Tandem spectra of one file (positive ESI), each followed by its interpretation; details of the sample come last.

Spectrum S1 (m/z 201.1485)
111.0442/9999
55.0546/9535 <C4H7+ (C7H14O3 lost)>
101.0598/8686 <C5H9O2+ (C6H12O lost)>
129.0547/8202 <C6H9O3+ (C5H12 lost)>
83.0492/2627 <C5H7O+ (C6H14O2 lost)>
147.0652/1673
183.1021/1116
69.8891/565
113.9645/486
Assignment: Ion formula C11H21O3+; adduct and structure open. Estimated probability 1.00.

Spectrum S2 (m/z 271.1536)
169.0857/9999 <C9H13O3+ (C5H10O2 lost)>
57.0702/6435 <C4H9+>
153.0909/4711 <C9H13O2+ (C5H10O3 lost)>
194.1180/3049
125.0958/2798 <C8H13O+ (C6H10O4 lost)>
225.1481/2761 <C13H21O3+ (CH2O2 lost)>
263.1656/2688
195.1374/2676 <C12H19O2+ (C2H4O3 lost)>
271.1536/2341 <C14H23O5+ (precursor)>
95.0853/2224 <C7H11+ (C7H12O5 lost)>
109.1012/1963 <C8H13+ (C6H10O5 lost)>
93.0365/1027
81.0698/1012 <C6H9+ (C8H14O5 lost)>
75.0260/925
93.0700/884 <C7H9+ (C7H14O5 lost)>
69.0700/869 <C5H9+>
195.9971/784
123.0804/749 <C8H11O+ (C6H12O4 lost)>
179.0703/727
107.0853/727 <C8H11+ (C6H12O5 lost)>
226.1550/693
198.0847/681
Assignment: Ion formula probably C14H23O5+. Estimated probability 0.67.

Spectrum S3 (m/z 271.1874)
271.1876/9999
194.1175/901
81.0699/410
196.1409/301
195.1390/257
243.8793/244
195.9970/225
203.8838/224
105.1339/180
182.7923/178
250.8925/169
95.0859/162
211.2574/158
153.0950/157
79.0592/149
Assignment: Formula: undetermined. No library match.

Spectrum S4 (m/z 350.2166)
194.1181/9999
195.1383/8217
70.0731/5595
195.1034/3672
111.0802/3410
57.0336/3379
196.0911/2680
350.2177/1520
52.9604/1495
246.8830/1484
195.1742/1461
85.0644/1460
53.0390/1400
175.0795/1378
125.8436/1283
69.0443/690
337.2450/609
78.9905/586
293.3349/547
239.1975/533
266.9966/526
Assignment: Fragments with one fitting formula: 111.0802 C7H11O+, 69.0443 C3H5N2+, 57.0336 C3H5O+, 53.0390 C4H5+. Formula: undetermined. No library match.

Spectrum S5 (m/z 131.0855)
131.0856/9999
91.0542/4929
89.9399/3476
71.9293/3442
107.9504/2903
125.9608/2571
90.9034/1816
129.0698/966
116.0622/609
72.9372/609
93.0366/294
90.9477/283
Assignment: Ion formula probably C10H11+. This spectrum alone may not be enough to confirm it.

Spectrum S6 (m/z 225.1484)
225.1486/9999 <C13H21O3+ (precursor)>
183.1391/6030
207.1381/3440 <C13H19O2+ (H2O lost)>
95.0854/3191 <C7H11+ (C6H10O3 lost)>
71.0857/2832 <C5H11+ (C8H10O3 lost)>
81.0698/2605 <C6H9+ (C7H12O3 lost)>
99.0807/2396 <C6H11O+ (C7H10O2 lost)>
179.1429/1474 <C12H19O+ (CH2O2 lost)>
154.0635/1473
197.1529/1230 <C12H21O2+ (CO lost)>
67.0542/1170 <C5H7+ (C8H14O3 lost)>
194.1173/1151
109.1011/1144 <C8H13+ (C5H8O3 lost)>
195.1375/1124 <C12H19O2+ (CH2O lost)>
69.0699/1088 <C5H9+ (C8H12O3 lost)>
71.0491/1071 <C4H7O+ (C9H14O2 lost)>
121.1011/1041 <C9H13+ (C4H8O3 lost)>
165.1272/900 <C11H17O+ (C2H4O2 lost)>
111.0803/872 <C7H11O+ (C6H10O2 lost)>
105.0695/868 <C8H9+ (C5H12O3 lost)>
85.0647/864 <C5H9O+ (C8H12O2 lost)>
127.1114/853 <C8H15O+ (C5H6O2 lost)>
Assignment: Ion formula C13H21O3+; adduct and structure open. Estimated probability 0.99.

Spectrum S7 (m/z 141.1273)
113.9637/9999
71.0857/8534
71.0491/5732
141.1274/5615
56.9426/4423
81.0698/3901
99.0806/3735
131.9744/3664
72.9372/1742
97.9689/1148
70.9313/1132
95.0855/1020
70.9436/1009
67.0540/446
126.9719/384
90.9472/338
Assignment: C9H17O+; most likely C9H16O as [M+H]+. No structure assigned.

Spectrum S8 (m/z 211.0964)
183.1380/9999
55.0546/6293 <C4H7+ (C7H8O4 lost)>
151.0753/4018 <C9H11O2+ (C2H4O2 lost)>
71.0492/3994 <C4H7O+ (C7H8O3 lost)>
165.0909/3571 <C10H13O2+ (CH2O2 lost)>
81.0699/3525 <C6H9+ (C5H6O4 lost)>
111.0441/3300 <C6H7O2+ (C5H8O2 lost)>
83.0856/2922 <C6H11+ (C5H4O4 lost)>
193.0863/2448 <C11H13O3+ (H2O lost)>
101.0595/2232 <C5H9O2+ (C6H6O2 lost)>
95.0856/2143 <C7H11+ (C4H4O4 lost)>
144.9610/1900
83.0492/1854 <C5H7O+ (C6H8O3 lost)>
151.1117/1478
165.1271/1461
105.0699/1437 <C8H9+ (C3H6O4 lost)>
67.0543/1428 <C5H7+ (C6H8O4 lost)>
109.0648/1379 <C7H9O+ (C4H6O3 lost)>
127.0752/1267 <C7H11O2+ (C4H4O2 lost)>
147.1171/1211
116.9662/936
69.0697/839 <C5H9+ (C6H6O4 lost)>
Assignment: C11H15O4+; most likely C11H14O4 as [M+H]+. No structure assigned. Estimated probability 0.70.

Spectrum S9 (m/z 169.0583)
151.0478/9999 <C5H8N2NaO2+ (H2O lost)>
124.0867/4480
152.0314/4096 <C5H7NNaO3+ (NH3 lost)>
120.9222/841
70.0016/810
Assignment: [M+Na]+ of C5H10N2O3, probably Glutamine, NC(=O)CCC(N)C(=O)O. Likely class: Carboxylic acids and derivatives. Estimated probability 0.80.
Chance of each structure for C5H10N2O3 [M+Na]+: Glutamine, NC(=O)CCC(N)C(=O)O: 0.80 | none of these: 0.20

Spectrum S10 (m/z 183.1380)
81.0699/9999 <C6H9+ (C5H10O2 lost)>
113.9638/7973
95.0855/7094 <C7H11+ (C4H8O2 lost)>
105.0335/4831
137.1325/4265 <C10H17+ (CH2O2 lost)>
55.0546/3520 <C4H7+ (C7H12O2 lost)>
155.9746/3496
67.0544/3076 <C5H7+ (C6H12O2 lost)>
132.9591/2414
111.0441/2107 <C6H7O2+ (C5H12 lost)>
131.9742/2062
114.9483/1752
177.9563/1689
97.9686/1545
69.0701/1489 <C5H9+ (C6H10O2 lost)>
159.9688/1061
96.9375/923
141.9588/853
83.0489/789 <C5H7O+ (C6H12O lost)>
183.1369/700 <C11H19O2+ (precursor)>
101.0597/688 <C5H9O2+ (C6H10 lost)>
165.1278/682 <C11H17O+ (H2O lost)>
Assignment: C11H19O2+; most likely C11H18O2 as [M+H]+. No structure assigned. Estimated probability 0.87.

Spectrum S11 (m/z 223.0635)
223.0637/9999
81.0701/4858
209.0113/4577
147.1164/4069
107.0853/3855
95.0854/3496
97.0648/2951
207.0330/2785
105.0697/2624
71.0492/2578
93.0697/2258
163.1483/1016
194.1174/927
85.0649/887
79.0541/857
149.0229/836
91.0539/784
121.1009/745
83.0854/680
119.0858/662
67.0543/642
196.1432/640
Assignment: Fragments with one fitting formula: 119.0858 C9H11+, 107.0853 C8H11+, 105.0697 C8H9+, 97.0648 C6H9O+, 95.0854 C7H11+, 93.0697 C7H9+, 91.0539 C7H7+, 85.0649 C5H9O+, 83.0854 C6H11+, 81.0701 C6H9+, 79.0541 C6H7+, 71.0492 C4H7O+, 67.0543 C5H7+. Formula: undetermined. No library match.

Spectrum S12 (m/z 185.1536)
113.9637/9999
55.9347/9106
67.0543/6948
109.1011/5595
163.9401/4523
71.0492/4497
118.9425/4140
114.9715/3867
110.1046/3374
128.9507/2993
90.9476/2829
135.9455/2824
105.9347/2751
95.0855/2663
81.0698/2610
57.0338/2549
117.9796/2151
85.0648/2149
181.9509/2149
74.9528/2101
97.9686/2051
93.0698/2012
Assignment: C11H21O2+; most likely C11H20O2 as [M+H]+. No structure assigned. Much of the strong signal is not assigned to this ion.

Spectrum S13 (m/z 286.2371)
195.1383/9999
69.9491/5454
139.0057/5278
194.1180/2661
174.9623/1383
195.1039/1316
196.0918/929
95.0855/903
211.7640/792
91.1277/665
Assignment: Ion formula probably C16H32NO3+. Much of the strong signal is not assigned to this ion.

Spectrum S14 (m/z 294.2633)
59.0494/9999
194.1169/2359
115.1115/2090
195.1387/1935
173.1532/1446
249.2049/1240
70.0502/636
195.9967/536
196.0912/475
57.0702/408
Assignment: Neutral losses: C2H7N to 249.2049. Fragments with one fitting formula: 59.0494 C3H7O+. Formula: undetermined. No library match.

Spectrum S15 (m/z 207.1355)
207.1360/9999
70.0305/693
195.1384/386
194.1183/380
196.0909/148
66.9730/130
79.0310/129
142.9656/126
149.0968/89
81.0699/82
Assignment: Fragments with one fitting formula: 149.0968 C10H13O+, 81.0699 C6H9+. Formula: undetermined. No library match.

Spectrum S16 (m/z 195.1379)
138.0661/9999
119.0855/5170 <C9H11+ (C3H8O2 lost)>
195.1374/3264 <C12H19O2+ (precursor)>
135.1167/2047 <C10H15+ (C2H4O2 lost)>
177.1275/1618 <C12H17O+ (H2O lost)>
97.0647/1533 <C6H9O+ (C6H10O lost)>
159.1168/1420 <C12H15+ (2 H2O lost)>
93.0698/1376 <C7H9+ (C5H10O2 lost)>
91.0542/1340 <C7H7+ (C5H12O2 lost)>
111.0804/1340 <C7H11O+ (C5H8O lost)>
110.0715/914
133.1014/909 <C10H13+ (C2H6O2 lost)>
81.0699/841 <C6H9+ (C6H10O2 lost)>
79.0541/831 <C6H7+ (C6H12O2 lost)>
95.0491/639 <C6H7O+ (C6H12O lost)>
67.0544/596 <C5H7+ (C7H12O2 lost)>
107.0855/584 <C8H11+ (C4H8O2 lost)>
137.0959/537 <C9H13O+ (C3H6O lost)>
131.0853/483 <C10H11+ (C2H8O2 lost)>
117.0698/478 <C9H9+ (C3H10O2 lost)>
149.1325/443 <C11H17+ (CH2O2 lost)>
95.0857/383
Assignment: Ion formula C12H19O2+; adduct and structure open. Estimated probability 0.98.

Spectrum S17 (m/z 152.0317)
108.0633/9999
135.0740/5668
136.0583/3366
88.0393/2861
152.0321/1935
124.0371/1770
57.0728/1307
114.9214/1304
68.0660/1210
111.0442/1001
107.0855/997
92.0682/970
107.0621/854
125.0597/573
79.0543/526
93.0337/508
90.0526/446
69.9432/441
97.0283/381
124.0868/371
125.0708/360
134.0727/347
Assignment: Neutral losses: CO to 124.0371. Fragments with one fitting formula: 88.0393 C3H6NO2+. Formula: undetermined. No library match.

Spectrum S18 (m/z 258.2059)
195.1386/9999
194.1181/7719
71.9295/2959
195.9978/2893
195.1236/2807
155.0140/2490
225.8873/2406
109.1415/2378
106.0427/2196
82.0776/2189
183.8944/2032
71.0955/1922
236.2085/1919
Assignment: Ion formula probably C14H28NO3+. Much of the strong signal is not assigned to this ion.

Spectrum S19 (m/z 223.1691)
223.1687/9999 <C14H23O2+ (precursor)>
81.0699/3437 <C6H9+ (C8H14O2 lost)>
147.1165/3320 <C11H15+ (C3H8O2 lost)>
107.0853/3252 <C8H11+ (C6H12O2 lost)>
209.0112/3005
93.0698/2649 <C7H9+ (C7H14O2 lost)>
97.0648/2551 <C6H9O+ (C8H14O lost)>
95.0853/2549 <C7H11+ (C7H12O2 lost)>
105.0698/2048 <C8H9+ (C6H14O2 lost)>
71.0491/2020 <C4H7O+ (C10H16O lost)>
79.0541/1970 <C6H7+ (C8H16O2 lost)>
67.0543/1794 <C5H7+ (C9H16O2 lost)>
109.1008/1532 <C8H13+ (C6H10O2 lost)>
207.0331/1362
91.0538/1144 <C7H7+ (C7H16O2 lost)>
85.0646/1131 <C5H9O+ (C9H14O lost)>
57.0337/960 <C3H5O+ (C11H18O lost)>
149.0228/938
109.0645/883 <C7H9O+ (C7H14O lost)>
200.9717/882
111.0803/674 <C7H11O+ (C7H12O lost)>
119.0850/606 <C9H11+ (C5H12O2 lost)>
Assignment: A weak lead: FA 14:2;O, C14H24O3, [M+H-H2O]+. Estimated probability 0.55.

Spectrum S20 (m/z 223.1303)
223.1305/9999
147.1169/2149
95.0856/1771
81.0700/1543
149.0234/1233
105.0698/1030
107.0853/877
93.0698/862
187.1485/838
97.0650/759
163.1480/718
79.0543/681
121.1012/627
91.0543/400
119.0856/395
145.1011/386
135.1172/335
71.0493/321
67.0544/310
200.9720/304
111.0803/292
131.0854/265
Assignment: Fragments with one fitting formula: 111.0803 C7H11O+, 97.0650 C6H9O+, 95.0856 C7H11+, 81.0700 C6H9+, 71.0493 C4H7O+, 67.0544 C5H7+. Formula: undetermined. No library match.

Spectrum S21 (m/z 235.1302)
235.1302/9999 <C12H20NaO3+ (precursor)>
57.0701/1961 <C4H9+ (C8H11NaO3 lost)>
179.1065/1675 <C11H15O2+ (CH5NaO lost)>
70.0743/337
194.1160/240
196.1408/228
217.1943/198
81.0698/125 <C6H9+ (C6H11NaO3 lost)>
195.1549/125
109.1008/106 <C8H13+ (C4H7NaO3 lost)>
95.0854/99 <C7H11+ (C5H9NaO3 lost)>
107.0849/89 <C8H11+ (C4H9NaO3 lost)>
196.0912/83
72.9250/82
161.1340/80
53.9109/78
225.8378/76
70.0185/74
175.1480/72
114.0897/69
Assignment: Ion formula probably C12H20NaO3+. This spectrum alone may not be enough to confirm it. Estimated probability 0.73.
Chance of each structure for C12H20O3 [M+Na]+: Dihydrojasmonic Acid, CCCCCC1C(=O)CCC1CC(=O)O: 0.18 | none of these: 0.82

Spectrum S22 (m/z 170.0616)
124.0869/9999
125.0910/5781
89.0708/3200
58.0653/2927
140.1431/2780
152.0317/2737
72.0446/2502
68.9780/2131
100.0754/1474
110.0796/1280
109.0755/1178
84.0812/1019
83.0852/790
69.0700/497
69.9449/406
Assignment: Fragments with one fitting formula: 124.0869 C6H10N3+, 109.0755 C6H9N2+, 83.0852 C6H11+, 58.0653 C3H8N+. Formula: undetermined. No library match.
